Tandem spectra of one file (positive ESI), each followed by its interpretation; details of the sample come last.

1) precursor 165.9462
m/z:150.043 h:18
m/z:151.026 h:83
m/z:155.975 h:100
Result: Likely inorganic or metal-containing ion. A better scan would help confirm this. Retention 245 s.

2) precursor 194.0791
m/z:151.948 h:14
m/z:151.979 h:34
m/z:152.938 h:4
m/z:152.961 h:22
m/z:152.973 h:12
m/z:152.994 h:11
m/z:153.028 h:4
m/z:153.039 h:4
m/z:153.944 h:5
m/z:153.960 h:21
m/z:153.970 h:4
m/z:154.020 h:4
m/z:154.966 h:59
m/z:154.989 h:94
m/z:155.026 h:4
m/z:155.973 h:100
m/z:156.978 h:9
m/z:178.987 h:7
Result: Likely inorganic or metal-containing ion. A better scan would help confirm this. Retention 251 s.

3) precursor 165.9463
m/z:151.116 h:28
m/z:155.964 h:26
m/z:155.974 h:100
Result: Likely inorganic or metal-containing ion. A better scan would help confirm this. Retention 250 s.

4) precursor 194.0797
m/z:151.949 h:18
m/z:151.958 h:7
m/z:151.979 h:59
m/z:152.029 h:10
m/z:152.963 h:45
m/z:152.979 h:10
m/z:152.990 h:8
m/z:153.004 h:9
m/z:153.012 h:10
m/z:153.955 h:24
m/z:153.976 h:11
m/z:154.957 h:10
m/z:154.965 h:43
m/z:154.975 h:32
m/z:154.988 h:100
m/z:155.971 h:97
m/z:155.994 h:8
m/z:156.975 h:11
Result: Likely inorganic or metal-containing ion. A better scan would help confirm this. Retention 246 s.

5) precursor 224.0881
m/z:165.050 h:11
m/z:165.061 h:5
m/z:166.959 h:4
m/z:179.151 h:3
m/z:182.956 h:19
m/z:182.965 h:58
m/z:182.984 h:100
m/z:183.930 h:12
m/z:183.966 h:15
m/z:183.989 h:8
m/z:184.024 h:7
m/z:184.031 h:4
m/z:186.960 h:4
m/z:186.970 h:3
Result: Likely inorganic or metal-containing ion. Retention 246 s.

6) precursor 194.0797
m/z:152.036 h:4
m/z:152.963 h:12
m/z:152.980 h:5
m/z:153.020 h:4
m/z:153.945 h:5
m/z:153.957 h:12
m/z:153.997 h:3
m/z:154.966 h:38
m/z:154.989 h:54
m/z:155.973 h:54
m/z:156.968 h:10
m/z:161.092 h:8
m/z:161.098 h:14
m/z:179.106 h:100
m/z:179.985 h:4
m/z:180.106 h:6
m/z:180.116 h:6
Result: Likely inorganic or metal-containing ion. A better scan would help confirm this. Retention 248 s.

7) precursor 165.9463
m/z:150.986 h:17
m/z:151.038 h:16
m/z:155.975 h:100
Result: Likely inorganic or metal-containing ion. A better scan would help confirm this. Retention 252 s.

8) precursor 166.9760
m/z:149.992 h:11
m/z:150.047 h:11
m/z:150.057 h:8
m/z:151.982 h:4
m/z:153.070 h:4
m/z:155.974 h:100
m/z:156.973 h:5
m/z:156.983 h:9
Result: Likely inorganic or metal-containing ion. Retention 246 s.

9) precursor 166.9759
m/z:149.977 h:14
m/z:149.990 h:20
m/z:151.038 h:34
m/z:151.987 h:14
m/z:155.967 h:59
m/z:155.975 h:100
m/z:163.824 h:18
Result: Likely inorganic or metal-containing ion. Retention 251 s.

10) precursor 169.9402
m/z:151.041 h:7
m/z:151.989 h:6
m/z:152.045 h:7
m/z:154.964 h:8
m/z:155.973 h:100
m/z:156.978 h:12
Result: Likely inorganic or metal-containing ion. Retention 247 s.

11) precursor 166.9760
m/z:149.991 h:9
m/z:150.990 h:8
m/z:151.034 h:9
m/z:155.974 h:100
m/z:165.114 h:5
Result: Likely inorganic or metal-containing ion. A better scan would help confirm this. Retention 248 s.

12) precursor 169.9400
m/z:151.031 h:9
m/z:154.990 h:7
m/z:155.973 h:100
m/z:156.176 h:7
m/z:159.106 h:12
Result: Likely inorganic or metal-containing ion. A better scan would help confirm this. Retention 249 s.

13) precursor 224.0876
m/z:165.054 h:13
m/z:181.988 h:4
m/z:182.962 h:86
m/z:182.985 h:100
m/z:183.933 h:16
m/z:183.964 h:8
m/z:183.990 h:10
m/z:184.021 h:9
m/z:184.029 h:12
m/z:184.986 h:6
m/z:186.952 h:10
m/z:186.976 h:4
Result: Likely inorganic or metal-containing ion. Retention 252 s.

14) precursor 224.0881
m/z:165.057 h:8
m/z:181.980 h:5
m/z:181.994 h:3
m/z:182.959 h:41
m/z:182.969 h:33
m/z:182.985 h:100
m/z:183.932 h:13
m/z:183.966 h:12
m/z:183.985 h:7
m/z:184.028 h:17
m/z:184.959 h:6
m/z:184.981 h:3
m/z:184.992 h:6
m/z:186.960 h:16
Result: Likely inorganic or metal-containing ion. Retention 248 s.

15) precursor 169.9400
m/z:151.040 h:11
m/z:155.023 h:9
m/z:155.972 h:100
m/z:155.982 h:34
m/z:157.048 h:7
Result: Likely inorganic or metal-containing ion. Retention 251 s.

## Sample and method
Species: Zostera marina
Method: UPLC-QTOF DDA MS/MS, 1 uL injection
Extract: leaf surface, isopropanol dipping
Material: leaf
Study: Zostera 171106 CDWpeak 150-1200mz
Repository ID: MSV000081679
